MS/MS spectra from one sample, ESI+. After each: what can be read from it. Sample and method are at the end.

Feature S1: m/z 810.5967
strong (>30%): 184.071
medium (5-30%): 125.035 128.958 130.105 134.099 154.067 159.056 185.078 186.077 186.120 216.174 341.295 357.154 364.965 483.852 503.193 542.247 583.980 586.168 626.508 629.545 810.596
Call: Likely the lipid PC 38:4 (C46H84NO8P, [M+H]+). Confidence 0.74. Retention time: 11.2 min.
Assigned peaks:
125.035 C3H10O3P+
184.071 C5H15NO4P+
216.174 C15H22N+
810.596 C46H85NO8P+ (precursor)

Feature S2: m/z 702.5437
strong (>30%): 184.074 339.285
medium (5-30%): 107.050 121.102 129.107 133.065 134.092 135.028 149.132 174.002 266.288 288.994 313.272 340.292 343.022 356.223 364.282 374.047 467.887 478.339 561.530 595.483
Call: Ion formula probably C39H77NO7P+. Likely class: Glycerophospholipids. Confidence 0.57. Retention time: 12.1 min.
Assigned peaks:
107.050 C7H7O+
121.102 C9H13+
133.065 C9H9O+
149.132 C11H17+
313.272 C19H37O3+
356.223 C22H30NO3+
364.282 C22H38NO3+
595.483 C36H68O4P+

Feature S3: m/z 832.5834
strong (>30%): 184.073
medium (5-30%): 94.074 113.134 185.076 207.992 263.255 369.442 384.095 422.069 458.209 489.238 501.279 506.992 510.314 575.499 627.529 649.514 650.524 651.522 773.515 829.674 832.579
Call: Likely formula C48H82NO8P ([M+H]+, ion C48H83NO8P+). Likely class: Glycerophospholipids. Confidence 0.81. Retention time: 12.5 min.
Assigned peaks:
113.134 C8H17+
184.073 C5H15NO4P+
489.238 C27H38O6P+
510.314 C24H49NO8P+
575.499 C37H67O4+
773.515 C45H74O8P+ (C3H9N lost)
832.579 C48H83NO8P+ (precursor)

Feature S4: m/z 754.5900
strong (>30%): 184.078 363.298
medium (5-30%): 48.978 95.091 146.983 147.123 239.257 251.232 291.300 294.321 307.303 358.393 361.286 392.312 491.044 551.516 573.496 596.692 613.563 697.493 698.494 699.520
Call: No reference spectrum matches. No formula scored well. Fragments with one fitting formula: 147.123 C5H15N4O+. Retention time: 12.6 min.

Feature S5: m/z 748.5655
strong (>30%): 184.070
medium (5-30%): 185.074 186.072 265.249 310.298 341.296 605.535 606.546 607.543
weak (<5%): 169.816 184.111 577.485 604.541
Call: Ion formula probably C44H79NO6P+. Much of the strong signal is not assigned to this ion. Retention time: 13.3 min.

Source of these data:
Organism: Homo sapiens
Acquired on: maXis
Method: aqueous extract, maXis
Material: gastrointestinal mucosal biopsy or stool
Study: Human dataset
Tags: Human, Gastrointestinal tract
